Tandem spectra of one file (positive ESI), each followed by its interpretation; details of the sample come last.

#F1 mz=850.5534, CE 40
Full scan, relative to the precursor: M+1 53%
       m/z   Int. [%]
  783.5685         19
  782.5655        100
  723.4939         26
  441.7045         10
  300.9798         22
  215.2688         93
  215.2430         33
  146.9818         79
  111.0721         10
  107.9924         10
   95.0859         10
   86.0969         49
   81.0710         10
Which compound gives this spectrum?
Fragments with one fitting formula: 95.0859 C7H11+, 86.0969 C5H12N+. Often a marker: 86.0969 (leucine or isoleucine immonium); isomers are possible. Retention 7.3 min.

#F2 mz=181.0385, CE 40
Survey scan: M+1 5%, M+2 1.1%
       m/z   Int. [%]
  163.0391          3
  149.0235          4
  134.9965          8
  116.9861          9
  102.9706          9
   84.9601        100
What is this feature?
Reads as inorganic or metal-containing ion. Estimated probability 0.80. Retention 7.3 min.

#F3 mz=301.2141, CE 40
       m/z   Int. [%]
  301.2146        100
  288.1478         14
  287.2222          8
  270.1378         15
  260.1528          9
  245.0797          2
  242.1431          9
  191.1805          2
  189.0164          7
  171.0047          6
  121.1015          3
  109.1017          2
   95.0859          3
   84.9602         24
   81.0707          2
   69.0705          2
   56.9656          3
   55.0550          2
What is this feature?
The ion is C18H30NaO2+. Another ion of the same compound would help confirm this. The spectrum may be mixed. Retention 7.3 min.

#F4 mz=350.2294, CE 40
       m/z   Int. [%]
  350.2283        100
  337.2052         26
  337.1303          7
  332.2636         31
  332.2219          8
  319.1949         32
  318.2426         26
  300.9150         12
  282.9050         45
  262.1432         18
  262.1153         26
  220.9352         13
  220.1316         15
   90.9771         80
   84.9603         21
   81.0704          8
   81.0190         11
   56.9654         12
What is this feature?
Tentative composition C18H33NNaO4+. Another ion of the same compound would help confirm this. The spectrum may be mixed. Retention 7.3 min.

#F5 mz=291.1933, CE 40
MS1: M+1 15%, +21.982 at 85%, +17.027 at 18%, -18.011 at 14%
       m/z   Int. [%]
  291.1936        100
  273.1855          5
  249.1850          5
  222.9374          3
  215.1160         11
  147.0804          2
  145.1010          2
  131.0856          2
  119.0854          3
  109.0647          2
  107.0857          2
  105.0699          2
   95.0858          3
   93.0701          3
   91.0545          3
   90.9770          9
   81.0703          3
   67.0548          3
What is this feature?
Fragments with one fitting formula: 107.0857 C8H11+, 95.0858 C7H11+, 93.0701 C7H9+, 91.0545 C7H7+, 81.0703 C6H9+, 67.0548 C5H7+. Often a marker: 91.0545 (benzyl or tropylium); isomers are possible. Retention 7.3 min.

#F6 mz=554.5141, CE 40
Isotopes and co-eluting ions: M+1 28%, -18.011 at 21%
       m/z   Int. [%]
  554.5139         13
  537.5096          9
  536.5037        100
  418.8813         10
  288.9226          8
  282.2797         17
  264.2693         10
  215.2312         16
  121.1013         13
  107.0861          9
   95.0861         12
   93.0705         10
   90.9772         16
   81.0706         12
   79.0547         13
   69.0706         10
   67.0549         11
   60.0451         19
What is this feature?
Likely the lipid Cer 34:1;O3 (C34H67NO4, [M+H]+). Estimated probability 0.83. Retention 7.3 min.
Peak formulas, by exact mass: 60.0451 = C2H6NO+; 67.0549 = C5H7+; 69.0706 = C5H9+; 79.0547 = C6H7+; 81.0706 = C6H9+; 93.0705 = C7H9+; 95.0861 = C7H11+; 107.0861 = C8H11+; 121.1013 = C9H13+; 264.2693 = C18H34N+; 282.2797 = C18H36NO+; 536.5037 = C34H66NO3+ (loss of H2O); 554.5139 = precursor

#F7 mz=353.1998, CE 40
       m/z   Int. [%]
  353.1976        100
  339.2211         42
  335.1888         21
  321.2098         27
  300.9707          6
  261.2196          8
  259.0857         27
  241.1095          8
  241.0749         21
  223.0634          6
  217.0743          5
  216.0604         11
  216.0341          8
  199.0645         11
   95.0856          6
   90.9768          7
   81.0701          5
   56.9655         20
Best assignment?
Fragments with one fitting formula: 95.0856 C7H11+, 81.0701 C6H9+. The spectrum may be mixed. Retention 7.3 min.

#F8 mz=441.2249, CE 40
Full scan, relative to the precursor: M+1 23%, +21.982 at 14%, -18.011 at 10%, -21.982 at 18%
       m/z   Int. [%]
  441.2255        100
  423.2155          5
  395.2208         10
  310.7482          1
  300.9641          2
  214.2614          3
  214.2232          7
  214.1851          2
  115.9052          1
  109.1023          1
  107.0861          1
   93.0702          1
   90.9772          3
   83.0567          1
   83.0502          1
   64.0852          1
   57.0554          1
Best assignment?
Tentative composition C24H34NaO6+. Retention 7.3 min.

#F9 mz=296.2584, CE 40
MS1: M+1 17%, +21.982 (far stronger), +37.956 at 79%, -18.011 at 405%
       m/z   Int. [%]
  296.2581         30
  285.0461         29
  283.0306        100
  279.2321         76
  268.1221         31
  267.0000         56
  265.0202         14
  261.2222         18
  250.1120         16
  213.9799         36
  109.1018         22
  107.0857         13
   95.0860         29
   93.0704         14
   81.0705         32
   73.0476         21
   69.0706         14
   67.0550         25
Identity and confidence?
Tentative composition C18H34NO2+. Retention 7.4 min.

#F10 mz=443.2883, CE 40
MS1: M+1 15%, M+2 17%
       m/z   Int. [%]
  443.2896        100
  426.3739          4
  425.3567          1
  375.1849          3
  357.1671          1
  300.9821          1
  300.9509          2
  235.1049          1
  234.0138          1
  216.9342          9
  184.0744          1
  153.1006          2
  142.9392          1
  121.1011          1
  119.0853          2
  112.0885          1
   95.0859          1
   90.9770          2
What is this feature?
Fragments with one fitting formula: 121.1011 C9H13+, 119.0853 C9H11+, 95.0859 C7H11+. Retention 7.4 min.

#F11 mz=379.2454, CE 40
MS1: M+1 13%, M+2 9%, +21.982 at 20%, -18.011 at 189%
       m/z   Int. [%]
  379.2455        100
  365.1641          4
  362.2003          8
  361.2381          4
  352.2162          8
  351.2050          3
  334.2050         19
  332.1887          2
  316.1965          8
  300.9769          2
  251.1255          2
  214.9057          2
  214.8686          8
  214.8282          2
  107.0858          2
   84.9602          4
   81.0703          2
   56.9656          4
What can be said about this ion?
Tentative composition C20H36NaO5+. Retention 7.4 min.

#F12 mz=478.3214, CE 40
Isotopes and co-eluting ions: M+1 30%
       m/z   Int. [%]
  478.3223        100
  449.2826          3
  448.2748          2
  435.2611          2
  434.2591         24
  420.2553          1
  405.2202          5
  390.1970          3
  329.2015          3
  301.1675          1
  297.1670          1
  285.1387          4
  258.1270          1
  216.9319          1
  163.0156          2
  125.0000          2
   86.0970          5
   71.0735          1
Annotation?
Tentatively CCN=C1C=CC(=C(c2ccc(N(CC)CC)cc2)c2ccc(N(CC)CC)cc2)c2ccccc21 (C33H39N3, [M+H]+). Estimated probability 0.51. Retention 7.4 min.
Candidates, with the chance of each: CCN=C1C=CC(=C(c2ccc(N(CC)CC)cc2)c2ccc(N(CC)CC)cc2)c2ccccc21 as [M+H]+ 0.51; cascade blue, CCNc1cc(C(=C2C=CC(=[N+](CC)CC)C=C2)c2ccc(N(CC)CC)cc2)cc2ccccc12 as [M]+ 0.08; CCN=C1C=C(c2ccc(N(CC)CC)cc2)C(=Cc2ccc(N(CC)CC)cc2)c2ccccc21 as [M+H]+ 0.06; other 0.35
Peak formulas, by exact mass: 86.0970 = C5H12N+; 285.1387 = C20H17N2+; 329.2015 = C23H25N2+; 434.2591 = C30H32N3+ (loss of C3H8); 448.2748 = C31H34N3+ (loss of C2H6); 449.2826 = C31H35N3+•; 478.3223 = precursor

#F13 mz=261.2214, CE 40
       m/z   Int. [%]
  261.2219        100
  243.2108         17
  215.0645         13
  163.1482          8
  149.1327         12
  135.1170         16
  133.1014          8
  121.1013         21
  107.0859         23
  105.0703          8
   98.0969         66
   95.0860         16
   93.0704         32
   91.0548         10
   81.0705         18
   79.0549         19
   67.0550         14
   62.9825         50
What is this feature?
The ion is C18H29O+. Estimated probability 1.00. The spectrum may be mixed. Retention 7.4 min.
Peak formulas, by exact mass: 67.0550 = C5H7+; 79.0549 = C6H7+; 81.0705 = C6H9+; 91.0548 = C7H7+; 93.0704 = C7H9+; 95.0860 = C7H11+; 105.0703 = C8H9+; 107.0859 = C8H11+; 121.1013 = C9H13+; 133.1014 = C10H13+; 135.1170 = C10H15+; 149.1327 = C11H17+; 163.1482 = C12H19+ (loss of C6H10O); 243.2108 = C18H27+ (loss of H2O); 261.2219 = precursor

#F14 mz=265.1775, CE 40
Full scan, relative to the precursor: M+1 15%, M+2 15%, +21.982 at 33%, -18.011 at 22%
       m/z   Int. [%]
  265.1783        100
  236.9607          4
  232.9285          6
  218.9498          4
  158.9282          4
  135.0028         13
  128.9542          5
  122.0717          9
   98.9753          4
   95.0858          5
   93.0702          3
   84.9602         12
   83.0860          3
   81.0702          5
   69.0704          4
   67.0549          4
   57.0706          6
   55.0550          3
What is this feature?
Tentative composition C14H26NaO3+. Retention 7.4 min.

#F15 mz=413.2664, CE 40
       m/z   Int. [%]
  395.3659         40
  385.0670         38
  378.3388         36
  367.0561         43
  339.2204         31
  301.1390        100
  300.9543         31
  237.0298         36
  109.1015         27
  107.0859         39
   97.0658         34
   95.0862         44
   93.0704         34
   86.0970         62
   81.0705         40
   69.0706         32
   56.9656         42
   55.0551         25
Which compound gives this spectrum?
Fragments with one fitting formula: 109.1015 C8H13+, 107.0859 C8H11+, 95.0862 C7H11+, 93.0704 C7H9+, 86.0970 C5H12N+, 81.0705 C6H9+, 69.0706 C5H9+. Often a marker: 86.0970 (leucine or isoleucine immonium); isomers are possible. The spectrum may be mixed. Retention 7.4 min.

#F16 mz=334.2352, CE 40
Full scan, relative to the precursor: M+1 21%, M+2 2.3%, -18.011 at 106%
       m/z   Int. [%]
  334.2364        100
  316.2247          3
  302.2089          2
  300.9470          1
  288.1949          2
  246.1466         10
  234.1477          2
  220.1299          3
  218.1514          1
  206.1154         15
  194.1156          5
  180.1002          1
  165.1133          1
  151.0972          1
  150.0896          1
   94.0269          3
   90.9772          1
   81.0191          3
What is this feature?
Tentative composition C18H33NNaO3+. Estimated probability 0.68. Retention 7.4 min.
Peak formulas, by exact mass: 94.0269 = C3H5NNaO+; 150.0896 = C7H13NNaO+; 180.1002 = C8H15NNaO2+; 194.1156 = C9H17NNaO2+; 206.1154 = C10H17NNaO2+; 218.1514 = C12H21NNaO+; 234.1477 = C12H21NNaO2+; 246.1466 = C13H21NNaO2+ (loss of C5H12O); 288.1949 = C16H27NNaO2+ (loss of C2H6O); 302.2089 = C17H29NNaO2+ (loss of CH4O); 316.2247 = C18H31NNaO2+ (loss of H2O); 334.2364 = precursor

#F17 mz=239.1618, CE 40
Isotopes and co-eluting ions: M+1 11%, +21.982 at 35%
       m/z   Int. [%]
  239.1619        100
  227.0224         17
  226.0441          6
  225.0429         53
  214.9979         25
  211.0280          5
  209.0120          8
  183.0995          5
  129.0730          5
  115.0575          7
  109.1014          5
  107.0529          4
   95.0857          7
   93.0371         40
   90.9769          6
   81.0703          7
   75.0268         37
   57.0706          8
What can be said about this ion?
Tentative composition C12H24NaO3+. The call may need more than this one scan. Some main peaks are unassigned, so the spectrum may be mixed. Retention 7.4 min.

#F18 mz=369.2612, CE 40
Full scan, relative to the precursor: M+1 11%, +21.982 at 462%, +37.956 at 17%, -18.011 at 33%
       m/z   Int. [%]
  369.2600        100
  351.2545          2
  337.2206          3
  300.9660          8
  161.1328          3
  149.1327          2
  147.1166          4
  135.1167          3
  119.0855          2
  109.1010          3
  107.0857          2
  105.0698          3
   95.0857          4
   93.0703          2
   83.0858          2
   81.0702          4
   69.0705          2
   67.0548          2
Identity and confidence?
Fragments with one fitting formula: 161.1328 C12H17+, 149.1327 C11H17+, 147.1166 C11H15+, 135.1167 C10H15+, 119.0855 C9H11+, 109.1010 C8H13+, 107.0857 C8H11+, 105.0698 C8H9+, 95.0857 C7H11+, 93.0703 C7H9+, 83.0858 C6H11+, 81.0702 C6H9+, 69.0705 C5H9+, 67.0548 C5H7+. Retention 7.4 min.

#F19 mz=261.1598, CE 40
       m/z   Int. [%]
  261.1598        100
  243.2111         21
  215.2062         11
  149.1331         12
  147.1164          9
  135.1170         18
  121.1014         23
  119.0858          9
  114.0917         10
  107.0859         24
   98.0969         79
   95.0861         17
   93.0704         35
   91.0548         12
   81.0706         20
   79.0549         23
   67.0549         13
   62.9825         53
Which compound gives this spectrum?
Ion C15H21N2O2+, likely [M+H]+ of C15H20N2O2; structure open. Estimated probability 0.76. The spectrum may be mixed. Retention 7.4 min.
Peak formulas, by exact mass: 67.0549 = C5H7+; 79.0549 = C6H7+; 81.0706 = C6H9+; 91.0548 = C7H7+; 93.0704 = C7H9+; 95.0861 = C7H11+; 98.0969 = C6H12N+; 107.0859 = C8H11+; 114.0917 = C6H12NO+; 119.0858 = C9H11+; 121.1014 = C9H13+; 135.1170 = C10H15+; 147.1164 = C11H15+; 149.1331 = C11H17+; 261.1598 = precursor

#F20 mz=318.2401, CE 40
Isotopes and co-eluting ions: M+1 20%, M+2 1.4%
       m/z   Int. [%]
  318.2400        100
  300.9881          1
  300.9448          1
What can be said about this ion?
Tentative composition C18H33NNaO2+. Another ion of the same compound would help confirm this. Retention 7.4 min.

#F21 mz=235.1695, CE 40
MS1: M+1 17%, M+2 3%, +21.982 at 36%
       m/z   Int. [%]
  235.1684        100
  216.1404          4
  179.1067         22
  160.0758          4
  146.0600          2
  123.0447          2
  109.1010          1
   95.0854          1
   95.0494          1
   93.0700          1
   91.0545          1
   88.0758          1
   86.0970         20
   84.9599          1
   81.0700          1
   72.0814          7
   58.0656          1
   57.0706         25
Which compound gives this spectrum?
Mass differences fit C4H8 to 179.1067. Fragments with one fitting formula: 123.0447 C7H7O2+, 86.0970 C5H12N+, 81.0700 C6H9+, 72.0814 C4H10N+, 57.0706 C4H9+. Often a marker: 86.0970 (leucine or isoleucine immonium); isomers are possible. Retention 7.4 min.

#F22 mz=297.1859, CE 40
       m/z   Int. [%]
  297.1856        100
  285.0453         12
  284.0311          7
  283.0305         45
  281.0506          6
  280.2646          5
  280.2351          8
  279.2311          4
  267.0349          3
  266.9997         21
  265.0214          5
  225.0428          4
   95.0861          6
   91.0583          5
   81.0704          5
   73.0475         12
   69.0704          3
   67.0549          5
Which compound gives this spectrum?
Fragments with one fitting formula: 95.0861 C7H11+, 81.0704 C6H9+, 69.0704 C5H9+, 67.0549 C5H7+. The spectrum may be mixed. Retention 7.4 min.

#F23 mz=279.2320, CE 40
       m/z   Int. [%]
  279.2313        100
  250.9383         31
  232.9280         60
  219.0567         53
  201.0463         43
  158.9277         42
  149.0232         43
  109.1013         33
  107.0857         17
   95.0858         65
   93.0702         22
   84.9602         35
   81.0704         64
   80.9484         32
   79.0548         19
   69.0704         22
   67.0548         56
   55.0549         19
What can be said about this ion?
The ion is C18H31O2+. Possibly formed in the source. The spectrum may be mixed. Retention 7.4 min.

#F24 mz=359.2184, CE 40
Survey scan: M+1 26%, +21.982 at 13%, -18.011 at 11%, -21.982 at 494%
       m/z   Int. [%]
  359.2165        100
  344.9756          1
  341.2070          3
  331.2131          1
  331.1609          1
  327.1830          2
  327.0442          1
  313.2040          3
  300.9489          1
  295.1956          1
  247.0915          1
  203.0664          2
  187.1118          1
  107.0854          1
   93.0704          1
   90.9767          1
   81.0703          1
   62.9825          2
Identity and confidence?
Fragments with one fitting formula: 107.0854 C8H11+, 93.0704 C7H9+, 81.0703 C6H9+. Retention 7.4 min.

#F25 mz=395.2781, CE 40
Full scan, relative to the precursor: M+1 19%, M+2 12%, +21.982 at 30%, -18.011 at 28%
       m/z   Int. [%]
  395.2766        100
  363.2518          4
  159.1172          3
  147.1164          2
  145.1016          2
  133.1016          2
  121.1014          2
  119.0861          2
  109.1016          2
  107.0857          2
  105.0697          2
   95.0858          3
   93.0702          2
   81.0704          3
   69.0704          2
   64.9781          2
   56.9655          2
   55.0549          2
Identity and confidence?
Mass differences fit CH4O to 363.2518. Fragments with one fitting formula: 159.1172 C12H15+, 145.1016 C11H13+, 133.1016 C10H13+, 121.1014 C9H13+, 119.0861 C9H11+, 109.1016 C8H13+, 107.0857 C8H11+, 105.0697 C8H9+, 95.0858 C7H11+, 93.0702 C7H9+, 81.0704 C6H9+, 69.0704 C5H9+, 55.0549 C4H7+. Retention 7.4 min.

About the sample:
Species: Triticum aestivum
Instrument: Thermo Q Exactive HF-X Orbitrap
Strain: Zhoumai 22
Extract: 80% methanol
Method: positive polarity, C18
Material: grain
Sample metadata: chromatography: Reversed phase; Thermo Hypersil GOLD C18 (100 x 2.1mm, 1.9um); cultivar: ZM22
Data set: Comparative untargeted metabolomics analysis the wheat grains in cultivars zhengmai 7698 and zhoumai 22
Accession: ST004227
